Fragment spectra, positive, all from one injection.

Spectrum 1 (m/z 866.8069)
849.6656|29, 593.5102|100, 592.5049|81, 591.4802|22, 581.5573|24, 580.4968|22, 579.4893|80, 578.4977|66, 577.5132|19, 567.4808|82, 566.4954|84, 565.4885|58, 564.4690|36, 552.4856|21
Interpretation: Ion formula probably C54H106NO6+. The selected precursor is its M+2 isotope peak. Elutes at 1694 s.

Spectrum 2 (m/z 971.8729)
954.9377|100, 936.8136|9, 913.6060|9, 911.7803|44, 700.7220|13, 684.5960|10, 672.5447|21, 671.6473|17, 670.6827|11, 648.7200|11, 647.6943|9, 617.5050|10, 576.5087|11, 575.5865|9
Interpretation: Ion formula C61H115N2O6+; adduct and structure open. This ion alone may not settle the call. Elutes at 1707 s.

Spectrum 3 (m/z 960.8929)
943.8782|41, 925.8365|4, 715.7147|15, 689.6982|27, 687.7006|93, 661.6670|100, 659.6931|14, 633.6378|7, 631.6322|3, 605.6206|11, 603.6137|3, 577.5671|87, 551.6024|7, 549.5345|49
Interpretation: Ion formula C61H118NO6+; adduct and structure open. A better scan would help confirm this. Elutes at 1751 s.

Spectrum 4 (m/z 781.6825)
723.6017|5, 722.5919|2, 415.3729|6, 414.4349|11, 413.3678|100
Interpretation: Ion formula probably C53H90NaO2+. This ion alone may not settle the call. Some main peaks are unassigned, so the spectrum may be mixed. Elutes at 1799 s.

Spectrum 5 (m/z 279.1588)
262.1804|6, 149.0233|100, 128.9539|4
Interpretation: Ion C16H23O4+, likely [M+H]+ of C16H22O4; structure open. Likely class: Benzene and substituted derivatives. Elutes at 2011 s.
Annotated peaks: 149.0233 C8H5O3+
Possible structures for C16H22O4 [M+H]+ (probability): Dibutyl phthalate, CCCCOC(=O)c1ccccc1C(=O)OCCCC, p=0.30; Diisobutyl phthalate, CC(C)COC(=O)c1ccccc1C(=O)OCC(C)C, p=0.11; MEHP, CCCCC(CC)COC(=O)c1ccccc1C(=O)O, p=0.07; Octyl hydrogen phthalate, CCCCCCCCOC(=O)c1ccccc1C(=O)O, p=0.05; none of these, p=0.47

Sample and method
Source: Homo sapiens
Acquired on: LTQ Orbitrap Velos
Material: cultured cells (lipid extract)
Method: positive ion mode lipidomics, LC-MS/MS
Time: 48 h post infection
Strain: Huh7 cell line
Treatment: mock infection
Data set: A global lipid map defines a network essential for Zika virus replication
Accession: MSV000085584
